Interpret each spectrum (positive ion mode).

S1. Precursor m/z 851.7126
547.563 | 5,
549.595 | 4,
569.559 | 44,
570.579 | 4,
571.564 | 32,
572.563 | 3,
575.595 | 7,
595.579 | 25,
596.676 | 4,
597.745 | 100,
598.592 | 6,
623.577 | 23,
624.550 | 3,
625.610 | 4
The ion is C53H96NaO6+. This scan alone may not settle the call. RT 27.4 min.

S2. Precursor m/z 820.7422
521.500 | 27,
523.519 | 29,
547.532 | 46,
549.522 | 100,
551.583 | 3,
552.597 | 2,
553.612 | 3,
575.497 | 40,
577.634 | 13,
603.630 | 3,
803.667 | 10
Tentative composition C51H98NO6+. This scan alone may not settle the call. RT 27.4 min.

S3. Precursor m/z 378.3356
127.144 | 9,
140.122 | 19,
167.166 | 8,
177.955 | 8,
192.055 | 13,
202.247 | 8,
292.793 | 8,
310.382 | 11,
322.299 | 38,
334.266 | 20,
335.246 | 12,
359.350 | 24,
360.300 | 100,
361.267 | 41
Tentative composition C22H45NNaO2+. This ion alone may not settle the call. Some main peaks are unassigned, so the spectrum may be mixed. RT 27.0 min.

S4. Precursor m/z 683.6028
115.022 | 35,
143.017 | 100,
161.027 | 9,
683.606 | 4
Tentative composition C42H83O4S+. RT 27.2 min.
Peaks: 683.606 = C42H83O4S+ (precursor); 161.027 = C6H9O3S+; 143.017 = C6H7O2S+; 115.022 = C5H7OS+

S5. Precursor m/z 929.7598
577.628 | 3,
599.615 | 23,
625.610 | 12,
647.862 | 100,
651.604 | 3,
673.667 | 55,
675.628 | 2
The ion is C59H102NaO6+. This scan alone may not settle the call. RT 27.7 min.

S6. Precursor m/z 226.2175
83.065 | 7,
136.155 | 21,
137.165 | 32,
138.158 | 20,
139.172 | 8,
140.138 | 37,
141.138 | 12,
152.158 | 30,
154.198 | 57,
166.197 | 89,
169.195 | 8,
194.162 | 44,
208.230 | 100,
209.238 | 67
Tentative composition C14H28NO+. This scan alone may not settle the call. Some main peaks are unassigned, so the spectrum may be mixed. RT 27.1 min.

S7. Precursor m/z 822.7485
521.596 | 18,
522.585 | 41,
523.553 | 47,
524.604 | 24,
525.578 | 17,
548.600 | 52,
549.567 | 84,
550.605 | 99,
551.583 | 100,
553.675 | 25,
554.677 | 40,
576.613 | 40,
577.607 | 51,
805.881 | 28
Tentative composition C51H98NO6+. What was isolated is the M+2 isotope of that ion. RT 27.4 min.

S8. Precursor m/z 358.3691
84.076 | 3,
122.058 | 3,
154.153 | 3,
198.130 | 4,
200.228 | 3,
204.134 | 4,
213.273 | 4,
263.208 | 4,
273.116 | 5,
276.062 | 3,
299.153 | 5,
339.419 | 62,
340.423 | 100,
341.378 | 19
Tentative composition C22H48NO2+. Some main peaks are unassigned, so the spectrum may be mixed. RT 26.8 min.

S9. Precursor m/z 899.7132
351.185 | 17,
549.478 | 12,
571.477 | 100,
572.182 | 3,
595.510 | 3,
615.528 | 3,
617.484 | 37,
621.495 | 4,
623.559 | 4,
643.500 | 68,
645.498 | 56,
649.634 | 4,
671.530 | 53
The ion is C57H96NaO6+. This scan alone may not settle the call. RT 27.0 min.

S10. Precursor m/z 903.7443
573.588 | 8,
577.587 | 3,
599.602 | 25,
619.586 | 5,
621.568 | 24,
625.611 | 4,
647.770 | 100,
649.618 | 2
The ion is C57H100NaO6+. This scan alone may not settle the call. RT 27.7 min.

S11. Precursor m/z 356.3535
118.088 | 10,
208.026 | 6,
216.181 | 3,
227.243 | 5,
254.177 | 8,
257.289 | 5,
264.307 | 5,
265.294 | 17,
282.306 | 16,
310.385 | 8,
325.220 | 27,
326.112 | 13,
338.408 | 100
The ion is C22H46NO2+. Some main peaks are unassigned, so the spectrum may be mixed. RT 27.6 min.

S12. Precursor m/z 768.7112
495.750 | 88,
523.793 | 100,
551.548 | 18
Tentative composition C47H94NO6+. This scan alone may not settle the call. Some main peaks are unassigned, so the spectrum may be mixed. RT 27.3 min.

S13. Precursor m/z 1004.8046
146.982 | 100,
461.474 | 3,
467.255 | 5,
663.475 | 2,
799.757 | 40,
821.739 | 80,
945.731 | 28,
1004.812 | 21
Ion C58H112NNaO8P+, likely [M+Na]+ of C58H112NO8P; structure open. Class: Glycerophospholipids. RT 27.2 min.
Peaks: 1004.812 = C58H112NNaO8P+ (precursor); 945.731 = C55H103NaO8P+; 467.255 = C23H41NaO6P+; 146.982 = C2H5NaO4P+

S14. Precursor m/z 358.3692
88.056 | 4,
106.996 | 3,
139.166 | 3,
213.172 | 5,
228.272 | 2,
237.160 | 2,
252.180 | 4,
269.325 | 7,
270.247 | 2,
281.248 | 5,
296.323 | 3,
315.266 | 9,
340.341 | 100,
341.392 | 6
Tentative composition C22H48NO2+. This scan alone may not settle the call. RT 27.5 min.

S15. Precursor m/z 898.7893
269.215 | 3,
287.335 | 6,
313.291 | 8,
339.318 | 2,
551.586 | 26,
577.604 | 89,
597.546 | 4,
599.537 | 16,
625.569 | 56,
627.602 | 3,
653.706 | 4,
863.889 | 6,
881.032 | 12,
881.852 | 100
Tentative composition C57H104NO6+. RT 27.7 min.

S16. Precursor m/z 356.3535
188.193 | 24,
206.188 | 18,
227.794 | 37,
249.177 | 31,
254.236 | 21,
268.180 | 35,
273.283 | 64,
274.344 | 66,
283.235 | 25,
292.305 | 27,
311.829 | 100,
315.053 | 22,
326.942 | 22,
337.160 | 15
Tentative composition C22H46NO2+. Some main peaks are unassigned, so the spectrum may be mixed. RT 26.8 min.

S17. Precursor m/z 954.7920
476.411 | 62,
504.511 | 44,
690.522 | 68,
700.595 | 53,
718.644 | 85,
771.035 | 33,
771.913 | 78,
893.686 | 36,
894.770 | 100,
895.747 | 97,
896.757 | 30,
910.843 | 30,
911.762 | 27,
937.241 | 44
Tentative composition C56H109NO8P+. This ion alone may not settle the call. RT 26.7 min.

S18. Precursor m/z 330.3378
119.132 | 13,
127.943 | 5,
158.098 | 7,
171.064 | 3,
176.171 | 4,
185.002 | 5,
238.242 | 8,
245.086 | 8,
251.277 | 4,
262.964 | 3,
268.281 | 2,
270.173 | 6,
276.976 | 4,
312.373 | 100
Tentative composition C20H44NO2+. Some main peaks are unassigned, so the spectrum may be mixed. RT 26.7 min.

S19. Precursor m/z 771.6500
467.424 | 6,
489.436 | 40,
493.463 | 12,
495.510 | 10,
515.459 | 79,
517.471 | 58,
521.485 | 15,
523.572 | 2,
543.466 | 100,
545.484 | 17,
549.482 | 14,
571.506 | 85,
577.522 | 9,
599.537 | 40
The ion is C47H88NaO6+. This ion alone may not settle the call. RT 26.8 min.

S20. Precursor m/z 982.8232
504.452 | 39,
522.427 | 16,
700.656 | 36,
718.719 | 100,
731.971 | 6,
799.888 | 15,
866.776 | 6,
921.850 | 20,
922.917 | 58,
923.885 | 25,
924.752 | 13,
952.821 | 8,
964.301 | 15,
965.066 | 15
The ion is C58H113NO8P+. This ion alone may not settle the call. RT 27.1 min.

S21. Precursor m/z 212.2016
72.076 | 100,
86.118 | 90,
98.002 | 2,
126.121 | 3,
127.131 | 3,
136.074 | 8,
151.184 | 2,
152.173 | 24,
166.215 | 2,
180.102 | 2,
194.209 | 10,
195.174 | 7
Tentative composition C13H26NO+. Some main peaks are unassigned, so the spectrum may be mixed. RT 27.2 min.

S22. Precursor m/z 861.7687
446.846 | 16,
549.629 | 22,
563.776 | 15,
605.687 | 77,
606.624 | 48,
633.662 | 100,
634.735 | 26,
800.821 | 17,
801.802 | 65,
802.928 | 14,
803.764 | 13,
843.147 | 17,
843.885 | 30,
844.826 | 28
Tentative composition C53H101N2O6+. This ion alone may not settle the call. RT 27.4 min.

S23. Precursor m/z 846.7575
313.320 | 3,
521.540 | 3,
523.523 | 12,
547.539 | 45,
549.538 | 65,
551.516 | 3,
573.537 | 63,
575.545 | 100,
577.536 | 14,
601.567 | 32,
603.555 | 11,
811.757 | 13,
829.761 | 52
Tentative composition C53H100NO6+. RT 27.4 min.

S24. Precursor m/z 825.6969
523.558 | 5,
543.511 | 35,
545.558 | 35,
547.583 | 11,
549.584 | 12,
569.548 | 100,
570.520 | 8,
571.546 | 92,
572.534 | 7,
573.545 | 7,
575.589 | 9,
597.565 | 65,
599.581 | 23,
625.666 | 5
The ion is C51H94NaO6+. This scan alone may not settle the call. RT 27.4 min.

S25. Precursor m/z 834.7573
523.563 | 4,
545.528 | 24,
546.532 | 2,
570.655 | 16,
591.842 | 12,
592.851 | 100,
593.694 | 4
The ion is C52H100NO6+. This scan alone may not settle the call. Some main peaks are unassigned, so the spectrum may be mixed. RT 27.8 min.

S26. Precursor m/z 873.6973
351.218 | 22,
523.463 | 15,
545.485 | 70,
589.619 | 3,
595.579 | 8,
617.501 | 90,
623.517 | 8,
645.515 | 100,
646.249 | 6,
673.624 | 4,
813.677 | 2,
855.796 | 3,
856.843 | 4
The ion is C55H94NaO6+. This ion alone may not settle the call. RT 27.0 min.

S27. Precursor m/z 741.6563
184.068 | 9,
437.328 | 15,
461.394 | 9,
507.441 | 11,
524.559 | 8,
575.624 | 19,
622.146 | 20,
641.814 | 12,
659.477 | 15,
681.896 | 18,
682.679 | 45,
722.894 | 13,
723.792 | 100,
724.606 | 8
Tentative composition C44H89N2O4S+. This ion alone may not settle the call. RT 27.2 min.

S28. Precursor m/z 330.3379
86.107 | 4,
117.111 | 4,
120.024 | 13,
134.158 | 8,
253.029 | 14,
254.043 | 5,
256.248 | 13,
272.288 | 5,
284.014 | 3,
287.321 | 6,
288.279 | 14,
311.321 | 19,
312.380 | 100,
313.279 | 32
Tentative composition C20H44NO2+. Some main peaks are unassigned, so the spectrum may be mixed. RT 27.5 min.

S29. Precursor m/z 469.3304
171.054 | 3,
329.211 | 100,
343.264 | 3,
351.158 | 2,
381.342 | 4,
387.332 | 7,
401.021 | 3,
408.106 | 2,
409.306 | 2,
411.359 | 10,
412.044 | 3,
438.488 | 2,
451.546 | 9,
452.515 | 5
Tentative composition C28H46NaO4+. RT 27.7 min.
Peaks: 329.211 = C19H30NaO3+

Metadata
Sample origin: Homo sapiens
Instrument: LTQ Orbitrap Velos
Strain: HEK293T
Treatment: viral protein NSP7 plasmid
Time: 48 h
Material: cells
Data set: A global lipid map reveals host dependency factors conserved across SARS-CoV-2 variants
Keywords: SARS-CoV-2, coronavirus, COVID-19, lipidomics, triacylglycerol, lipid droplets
